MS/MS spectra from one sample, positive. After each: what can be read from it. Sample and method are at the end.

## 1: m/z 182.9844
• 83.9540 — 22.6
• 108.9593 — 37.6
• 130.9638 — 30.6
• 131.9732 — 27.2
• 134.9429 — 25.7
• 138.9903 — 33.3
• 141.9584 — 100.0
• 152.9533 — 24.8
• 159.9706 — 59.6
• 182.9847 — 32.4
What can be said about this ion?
Likely inorganic or metal-containing ion. This scan alone may not settle the call. It comes off at 1.9 min.

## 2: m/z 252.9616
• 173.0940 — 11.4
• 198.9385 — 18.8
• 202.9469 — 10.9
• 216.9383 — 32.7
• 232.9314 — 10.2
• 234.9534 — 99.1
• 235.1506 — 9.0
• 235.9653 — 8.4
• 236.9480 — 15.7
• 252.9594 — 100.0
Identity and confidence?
Likely inorganic or metal-containing ion. It comes off at 2.1 min.

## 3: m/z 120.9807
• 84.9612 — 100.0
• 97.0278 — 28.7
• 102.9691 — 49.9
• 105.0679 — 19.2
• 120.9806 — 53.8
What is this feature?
Likely inorganic or metal-containing ion. This scan alone may not settle the call. It comes off at 2.0 min.

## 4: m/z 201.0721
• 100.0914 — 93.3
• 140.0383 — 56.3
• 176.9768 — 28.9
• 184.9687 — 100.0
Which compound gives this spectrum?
Likely inorganic or metal-containing ion. This scan alone may not settle the call. It comes off at 1.8 min.

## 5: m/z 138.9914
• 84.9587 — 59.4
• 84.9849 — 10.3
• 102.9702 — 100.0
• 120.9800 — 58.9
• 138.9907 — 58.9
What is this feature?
Likely calcium adduct ion: CaCH7O5+. It comes off at 2.1 min.

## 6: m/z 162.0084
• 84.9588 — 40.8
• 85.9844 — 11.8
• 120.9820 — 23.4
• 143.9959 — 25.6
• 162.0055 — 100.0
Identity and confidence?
Likely inorganic or metal-containing ion. This scan alone may not settle the call. It comes off at 1.3 min.

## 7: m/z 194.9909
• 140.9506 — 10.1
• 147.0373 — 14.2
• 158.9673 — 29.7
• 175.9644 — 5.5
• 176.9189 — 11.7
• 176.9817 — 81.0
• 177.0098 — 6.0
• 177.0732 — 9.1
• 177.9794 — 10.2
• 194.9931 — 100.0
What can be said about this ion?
Losses from the precursor: H2O to 176.9817. Formula candidates: C6H4NaO6+, score 0.46. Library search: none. It comes off at 1.5 min.

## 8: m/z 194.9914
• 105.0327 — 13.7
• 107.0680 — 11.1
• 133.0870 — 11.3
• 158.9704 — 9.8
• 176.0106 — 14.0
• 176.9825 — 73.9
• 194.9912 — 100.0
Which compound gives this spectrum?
Likely inorganic or metal-containing ion. It comes off at 2.1 min.

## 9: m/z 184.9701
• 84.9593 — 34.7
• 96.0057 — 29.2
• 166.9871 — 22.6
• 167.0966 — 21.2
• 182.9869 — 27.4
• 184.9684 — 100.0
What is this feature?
Likely inorganic or metal-containing ion. This scan alone may not settle the call. It comes off at 1.2 min.

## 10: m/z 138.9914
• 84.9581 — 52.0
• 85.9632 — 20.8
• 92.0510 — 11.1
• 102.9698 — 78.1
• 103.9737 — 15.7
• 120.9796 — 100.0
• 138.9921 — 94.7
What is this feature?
Likely calcium adduct ion: CaCH7O5+. It comes off at 2.1 min.

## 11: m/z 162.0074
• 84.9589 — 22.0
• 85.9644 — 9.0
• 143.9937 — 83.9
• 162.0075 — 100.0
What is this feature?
Likely inorganic or metal-containing ion. This scan alone may not settle the call. It comes off at 1.6 min.

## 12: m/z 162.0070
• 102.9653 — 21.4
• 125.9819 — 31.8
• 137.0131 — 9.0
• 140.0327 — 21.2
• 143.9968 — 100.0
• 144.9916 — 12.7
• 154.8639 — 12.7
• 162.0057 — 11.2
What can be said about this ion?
Likely inorganic or metal-containing ion. This scan alone may not settle the call. It comes off at 1.5 min.

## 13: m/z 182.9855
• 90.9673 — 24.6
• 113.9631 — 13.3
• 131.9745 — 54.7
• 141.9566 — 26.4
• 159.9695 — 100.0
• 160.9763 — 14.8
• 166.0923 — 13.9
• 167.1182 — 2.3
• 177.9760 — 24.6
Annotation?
Likely inorganic or metal-containing ion. It comes off at 1.7 min.

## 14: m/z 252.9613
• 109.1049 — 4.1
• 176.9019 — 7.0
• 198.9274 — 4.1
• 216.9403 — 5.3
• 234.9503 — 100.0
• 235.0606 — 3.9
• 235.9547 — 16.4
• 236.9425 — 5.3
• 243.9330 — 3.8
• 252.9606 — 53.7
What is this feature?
Likely inorganic or metal-containing ion. It comes off at 1.4 min.

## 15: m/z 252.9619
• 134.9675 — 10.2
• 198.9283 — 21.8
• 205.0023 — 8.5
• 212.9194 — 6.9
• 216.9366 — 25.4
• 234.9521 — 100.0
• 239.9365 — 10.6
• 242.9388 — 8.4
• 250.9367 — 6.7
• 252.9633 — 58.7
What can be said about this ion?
Likely inorganic or metal-containing ion. It comes off at 2.0 min.

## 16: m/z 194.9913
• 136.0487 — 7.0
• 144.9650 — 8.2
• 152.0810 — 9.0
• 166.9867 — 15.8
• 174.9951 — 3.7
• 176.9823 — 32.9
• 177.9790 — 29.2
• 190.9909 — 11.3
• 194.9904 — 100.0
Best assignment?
Tentative composition C6H4NaO6+. This scan alone may not settle the call. It comes off at 2.0 min.

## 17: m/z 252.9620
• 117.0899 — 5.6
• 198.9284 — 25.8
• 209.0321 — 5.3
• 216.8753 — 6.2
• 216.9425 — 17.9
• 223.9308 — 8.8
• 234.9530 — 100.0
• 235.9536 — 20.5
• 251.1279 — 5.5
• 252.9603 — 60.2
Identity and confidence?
Likely inorganic or metal-containing ion. It comes off at 1.4 min.

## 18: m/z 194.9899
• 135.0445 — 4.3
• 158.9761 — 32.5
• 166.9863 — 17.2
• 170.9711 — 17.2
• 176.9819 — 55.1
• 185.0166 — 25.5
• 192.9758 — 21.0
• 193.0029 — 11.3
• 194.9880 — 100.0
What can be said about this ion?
Tentative composition C6H4NaO6+. This scan alone may not settle the call. It comes off at 1.3 min.

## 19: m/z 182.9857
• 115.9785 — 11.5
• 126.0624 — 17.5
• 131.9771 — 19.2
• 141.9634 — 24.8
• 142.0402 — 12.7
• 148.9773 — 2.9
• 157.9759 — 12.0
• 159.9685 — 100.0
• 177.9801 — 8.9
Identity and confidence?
Likely inorganic or metal-containing ion. It comes off at 1.9 min.

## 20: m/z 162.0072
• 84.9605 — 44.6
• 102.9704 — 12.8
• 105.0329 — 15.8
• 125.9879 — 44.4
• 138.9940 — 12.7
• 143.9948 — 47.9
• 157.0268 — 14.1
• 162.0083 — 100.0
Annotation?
Likely inorganic or metal-containing ion. It comes off at 1.6 min.

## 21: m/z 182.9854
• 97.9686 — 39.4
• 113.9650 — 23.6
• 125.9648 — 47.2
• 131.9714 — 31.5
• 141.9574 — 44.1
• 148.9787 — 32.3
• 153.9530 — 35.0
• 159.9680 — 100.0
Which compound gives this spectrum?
Likely inorganic or metal-containing ion. It comes off at 1.7 min.

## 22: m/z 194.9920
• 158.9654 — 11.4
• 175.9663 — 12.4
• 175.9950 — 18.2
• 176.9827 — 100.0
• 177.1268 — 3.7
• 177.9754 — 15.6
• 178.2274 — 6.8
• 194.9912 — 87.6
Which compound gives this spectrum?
Likely inorganic or metal-containing ion. It comes off at 1.6 min.

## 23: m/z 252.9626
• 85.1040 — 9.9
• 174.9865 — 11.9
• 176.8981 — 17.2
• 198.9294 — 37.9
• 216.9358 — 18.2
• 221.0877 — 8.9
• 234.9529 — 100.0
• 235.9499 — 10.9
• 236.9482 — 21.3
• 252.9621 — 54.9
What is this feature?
Likely inorganic or metal-containing ion. It comes off at 1.4 min.

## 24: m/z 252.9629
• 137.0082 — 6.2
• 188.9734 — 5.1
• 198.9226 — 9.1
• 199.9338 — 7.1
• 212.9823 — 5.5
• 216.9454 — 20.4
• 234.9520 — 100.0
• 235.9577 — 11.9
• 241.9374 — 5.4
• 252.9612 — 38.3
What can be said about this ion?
Likely inorganic or metal-containing ion. It comes off at 1.8 min.

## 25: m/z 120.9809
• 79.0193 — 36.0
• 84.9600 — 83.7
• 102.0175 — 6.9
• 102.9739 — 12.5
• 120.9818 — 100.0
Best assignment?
Likely inorganic or metal-containing ion. This scan alone may not settle the call. It comes off at 2.0 min.

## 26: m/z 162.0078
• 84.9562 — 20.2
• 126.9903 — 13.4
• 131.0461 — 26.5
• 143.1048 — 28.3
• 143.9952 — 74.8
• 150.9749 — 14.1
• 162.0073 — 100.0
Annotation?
Likely inorganic or metal-containing ion. This scan alone may not settle the call. It comes off at 1.3 min.

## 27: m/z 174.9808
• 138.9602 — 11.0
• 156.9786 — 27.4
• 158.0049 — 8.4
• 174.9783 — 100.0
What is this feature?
Likely inorganic or metal-containing ion. This scan alone may not settle the call. It comes off at 1.6 min.

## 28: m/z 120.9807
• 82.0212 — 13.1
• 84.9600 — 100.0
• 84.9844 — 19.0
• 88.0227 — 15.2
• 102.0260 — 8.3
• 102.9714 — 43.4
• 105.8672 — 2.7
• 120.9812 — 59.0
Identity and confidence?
Likely inorganic or metal-containing ion. This scan alone may not settle the call. It comes off at 2.0 min.

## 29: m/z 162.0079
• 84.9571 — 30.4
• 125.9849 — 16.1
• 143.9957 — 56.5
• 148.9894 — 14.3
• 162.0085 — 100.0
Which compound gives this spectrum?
Likely inorganic or metal-containing ion. This scan alone may not settle the call. It comes off at 1.4 min.

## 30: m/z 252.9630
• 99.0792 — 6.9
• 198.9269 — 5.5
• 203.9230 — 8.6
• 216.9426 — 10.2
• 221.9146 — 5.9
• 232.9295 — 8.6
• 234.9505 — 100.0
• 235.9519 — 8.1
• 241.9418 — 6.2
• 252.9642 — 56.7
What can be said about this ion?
Likely inorganic or metal-containing ion. It comes off at 2.0 min.

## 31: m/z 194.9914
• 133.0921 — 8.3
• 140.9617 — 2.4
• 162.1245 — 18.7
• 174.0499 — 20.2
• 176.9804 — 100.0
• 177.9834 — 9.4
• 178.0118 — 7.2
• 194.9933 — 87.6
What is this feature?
Losses from the precursor: H2O to 176.9804. Formula candidates: C6H4NaO6+, score 0.19. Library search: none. It comes off at 1.5 min.

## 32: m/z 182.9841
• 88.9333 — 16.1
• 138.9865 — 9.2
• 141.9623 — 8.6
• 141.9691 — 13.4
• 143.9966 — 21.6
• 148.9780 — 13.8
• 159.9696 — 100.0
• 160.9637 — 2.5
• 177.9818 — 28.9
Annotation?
Likely inorganic or metal-containing ion. This scan alone may not settle the call. It comes off at 1.8 min.

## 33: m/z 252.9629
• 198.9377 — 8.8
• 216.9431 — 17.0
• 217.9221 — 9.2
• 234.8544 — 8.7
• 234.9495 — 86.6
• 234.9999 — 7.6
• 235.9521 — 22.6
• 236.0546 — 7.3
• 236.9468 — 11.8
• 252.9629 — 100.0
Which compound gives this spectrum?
Likely inorganic or metal-containing ion. It comes off at 2.0 min.

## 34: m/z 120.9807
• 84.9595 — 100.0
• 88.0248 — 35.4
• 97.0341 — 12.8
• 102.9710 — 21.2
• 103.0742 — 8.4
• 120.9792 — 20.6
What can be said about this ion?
Likely inorganic or metal-containing ion. This scan alone may not settle the call. It comes off at 1.9 min.

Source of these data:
Acquired on: maXis
Run details: method: C18 reverse phase, ESI positive, maXis; run type: pooled QC
Project: Shiseido skin samples
Keywords: skin, beauty products
